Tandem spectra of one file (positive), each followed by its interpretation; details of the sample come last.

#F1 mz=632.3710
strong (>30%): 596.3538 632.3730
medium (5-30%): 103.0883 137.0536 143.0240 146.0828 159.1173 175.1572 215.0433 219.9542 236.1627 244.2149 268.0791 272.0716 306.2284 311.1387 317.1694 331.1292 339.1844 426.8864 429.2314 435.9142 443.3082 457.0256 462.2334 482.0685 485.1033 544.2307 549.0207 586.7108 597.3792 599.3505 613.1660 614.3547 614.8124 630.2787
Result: Low-mass fragments fit 159.1173 C12H15+. Retention time: 5.2 min.

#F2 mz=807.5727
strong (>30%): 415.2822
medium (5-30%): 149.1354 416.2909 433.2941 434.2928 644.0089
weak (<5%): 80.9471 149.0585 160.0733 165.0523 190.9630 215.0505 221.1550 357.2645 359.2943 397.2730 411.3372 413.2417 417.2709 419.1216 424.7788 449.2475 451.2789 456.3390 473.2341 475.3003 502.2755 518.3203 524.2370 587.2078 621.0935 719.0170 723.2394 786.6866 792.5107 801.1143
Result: Tentative composition C48H80NaO8+. Retention time: 5.3 min.

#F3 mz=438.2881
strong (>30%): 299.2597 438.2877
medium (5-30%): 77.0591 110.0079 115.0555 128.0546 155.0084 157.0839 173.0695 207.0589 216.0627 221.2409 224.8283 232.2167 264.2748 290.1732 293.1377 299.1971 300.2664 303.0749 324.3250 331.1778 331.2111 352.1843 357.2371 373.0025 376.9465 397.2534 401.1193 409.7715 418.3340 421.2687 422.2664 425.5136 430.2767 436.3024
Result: Low-mass fragments fit 115.0555 C9H7+, 77.0591 C3H9O2+. Retention time: 5.9 min.

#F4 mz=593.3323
strong (>30%): 180.1019 [C10H14NO2+] 301.1565
medium (5-30%): 181.1079 214.1474 302.1584 303.1660 [C12H23N4O5+] 305.1840 343.1668 344.1721 591.3152 593.3284 [precursor]
weak (<5%): 120.0827 124.0796 159.0517 162.1060 199.1264 257.1598 271.1559 299.1458 300.6945 301.0386 301.1156 304.3630 305.1494 306.1907 [C14H28NO6+] 345.1880 346.1809 466.2280 470.2650 498.2662 534.2535 534.5551 541.6656 554.4794
Result: [M+H]+ of C33H44N4O6; best candidate, uncertain: Urobilinogen, CCC1=C(C)C(Cc2[nH]c(Cc3[nH]c(CC4NC(=O)C(C)=C4CC)c(C)c3CCC(=O)O)c(CCC(=O)O)c2C)NC1=O. Likely class: Tetrapyrroles and derivatives. Retention time: 5.9 min.
Candidates for C33H44N4O6 [M+H]+, with the chance of each: Urobilinogen, CCC1=C(C)C(Cc2[nH]c(Cc3[nH]c(CC4NC(=O)C(C)=C4CC)c(C)c3CCC(=O)O)c(CCC(=O)O)c2C)NC1=O 58%; CCC1=C(C)C(Cc2[nH]c(Cc3[nH]c(CC4NC(=O)C(CC)=C4C)c(C)c3CCC(=O)O)c(CCC(=O)O)c2C)NC1=O 4%; none of these 38%

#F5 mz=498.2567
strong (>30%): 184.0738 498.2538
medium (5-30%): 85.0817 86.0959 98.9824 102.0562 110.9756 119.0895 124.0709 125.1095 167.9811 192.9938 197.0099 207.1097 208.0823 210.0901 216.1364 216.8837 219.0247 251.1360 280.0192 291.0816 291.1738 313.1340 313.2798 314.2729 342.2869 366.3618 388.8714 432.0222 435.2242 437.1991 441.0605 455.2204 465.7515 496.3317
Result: Low-mass fragments fit 102.0562 C4H8NO2+, 86.0959 C5H12N+. Retention time: 6.0 min.

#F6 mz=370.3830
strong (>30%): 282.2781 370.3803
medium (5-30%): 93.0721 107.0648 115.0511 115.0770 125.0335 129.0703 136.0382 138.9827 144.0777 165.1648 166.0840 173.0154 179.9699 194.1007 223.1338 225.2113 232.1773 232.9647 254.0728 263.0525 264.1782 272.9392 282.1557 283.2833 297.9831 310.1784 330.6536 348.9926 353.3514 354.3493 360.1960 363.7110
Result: Low-mass fragments fit 165.1648 C12H21+, 129.0703 C10H9+. Retention time: 6.0 min.

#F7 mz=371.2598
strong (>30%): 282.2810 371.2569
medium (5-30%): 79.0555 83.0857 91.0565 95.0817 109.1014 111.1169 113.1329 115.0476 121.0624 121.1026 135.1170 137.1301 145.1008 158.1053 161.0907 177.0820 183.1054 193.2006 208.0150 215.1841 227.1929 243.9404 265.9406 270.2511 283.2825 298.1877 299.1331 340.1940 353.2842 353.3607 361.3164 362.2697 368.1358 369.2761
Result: Low-mass fragments fit 145.1008 C11H13+, 135.1170 C10H15+, 113.1329 C8H17+, 111.1169 C8H15+, 109.1014 C8H13+, 83.0857 C6H11+, 79.0555 C6H7+. Retention time: 6.1 min.

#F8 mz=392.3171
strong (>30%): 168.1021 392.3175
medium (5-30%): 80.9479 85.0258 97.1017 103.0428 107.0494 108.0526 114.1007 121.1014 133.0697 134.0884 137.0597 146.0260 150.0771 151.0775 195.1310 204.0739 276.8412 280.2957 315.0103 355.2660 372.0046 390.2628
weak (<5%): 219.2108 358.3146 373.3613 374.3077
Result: Tentative composition C24H42NO3+. Retention time: 6.3 min.

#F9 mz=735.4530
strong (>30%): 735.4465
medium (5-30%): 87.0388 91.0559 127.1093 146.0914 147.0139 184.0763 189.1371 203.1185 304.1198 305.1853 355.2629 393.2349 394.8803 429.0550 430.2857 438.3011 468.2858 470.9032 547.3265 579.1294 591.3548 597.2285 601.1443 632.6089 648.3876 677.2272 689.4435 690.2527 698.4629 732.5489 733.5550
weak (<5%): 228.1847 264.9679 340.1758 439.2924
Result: Mass differences fit CH2O2 to 689.4435. Low-mass fragments fit 146.0914 C5H12N3O2+. Retention time: 6.3 min.

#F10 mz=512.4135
strong (>30%): 142.0261 327.2026 [C14H31O8+] 369.3484
medium (5-30%): 89.0426 89.0581 105.0699 [C8H9+] 107.0741 108.0368 109.0994 116.0673 135.1151 143.0279 159.1229 161.1303 173.1323 [C13H17+] 177.1010 179.0763 183.9672 186.9959 204.1851 205.1079 [C9H17O5+] 215.1827 233.1862 243.2035 284.1516 305.1601 330.8722 337.0932 339.2253 341.3044 357.2258 370.3648 407.2054 460.5040 510.1884 510.3944
Result: Tentative composition C26H58NO8+. This scan alone may not settle the call. Retention time: 6.4 min.
Candidates for C26H54O8 [M+NH4]+, with the chance of each: Dodecylheptaglycol, CCCCCCCCCCCCOCCOCCOCCOCCOCCOCCOCCO 25%; none of these 75%

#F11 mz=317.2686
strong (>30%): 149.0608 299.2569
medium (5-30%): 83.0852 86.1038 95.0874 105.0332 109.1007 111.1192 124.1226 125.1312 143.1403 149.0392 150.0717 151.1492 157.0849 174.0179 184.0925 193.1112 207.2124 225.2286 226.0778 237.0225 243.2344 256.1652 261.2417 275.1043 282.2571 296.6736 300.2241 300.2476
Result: C18H37O4+; most likely C18H36O4 as [M+H]+. No structure assigned. Retention time: 6.6 min.

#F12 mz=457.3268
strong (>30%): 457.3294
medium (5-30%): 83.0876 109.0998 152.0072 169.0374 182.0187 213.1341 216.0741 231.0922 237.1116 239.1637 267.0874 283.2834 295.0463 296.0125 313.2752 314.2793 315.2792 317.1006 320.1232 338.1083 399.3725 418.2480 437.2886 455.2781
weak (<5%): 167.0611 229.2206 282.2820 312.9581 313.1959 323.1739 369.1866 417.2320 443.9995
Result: Tentative composition C27H46NaO4+. Another ion of the same compound would help confirm this. Retention time: 6.8 min.

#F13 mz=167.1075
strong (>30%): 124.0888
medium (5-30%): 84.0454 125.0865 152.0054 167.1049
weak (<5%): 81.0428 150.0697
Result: Tentative composition C10H15O2+. Retention time: 8.0 min.
Candidates for C10H14O2 [M+H]+, with the chance of each: 2-methoxy-4-propylphenol, CCCc1ccc(O)c(OC)c1 17%; 1-(2-methoxy-1-methylcyclohexa-2,5-dien-1-yl)ethanone, COC1=CCC=CC1(C)C(C)=O 5%; 4-Ethyl-1,2-dimethoxybenzene, CCc1ccc(OC)c(OC)c1 3%; none of these 75%

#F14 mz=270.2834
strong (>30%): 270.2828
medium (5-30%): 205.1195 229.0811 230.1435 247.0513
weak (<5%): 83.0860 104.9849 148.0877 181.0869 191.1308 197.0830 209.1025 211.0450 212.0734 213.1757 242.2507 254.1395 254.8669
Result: Mass differences fit C2H4 to 242.2507. Retention time: 8.1 min.

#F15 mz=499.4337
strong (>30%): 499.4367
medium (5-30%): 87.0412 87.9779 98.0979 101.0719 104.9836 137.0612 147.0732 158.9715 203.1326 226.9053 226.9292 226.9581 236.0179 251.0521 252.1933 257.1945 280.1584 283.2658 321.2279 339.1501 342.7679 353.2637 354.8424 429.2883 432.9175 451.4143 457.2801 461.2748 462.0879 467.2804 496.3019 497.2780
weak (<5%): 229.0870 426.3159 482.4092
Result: Mass differences fit NH3 to 482.4092. Low-mass fragments fit 101.0719 C4H9N2O+. Retention time: 8.3 min.

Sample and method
Organism: Homo sapiens
MS platform: impact
Method: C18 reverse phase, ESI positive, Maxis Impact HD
Time: day 24
Clinical group: healthy
Extract: ethanol-water (9:1)
Material: feces
Dataset: Malawi Legume Study
Keywords: Stool, metabolomics
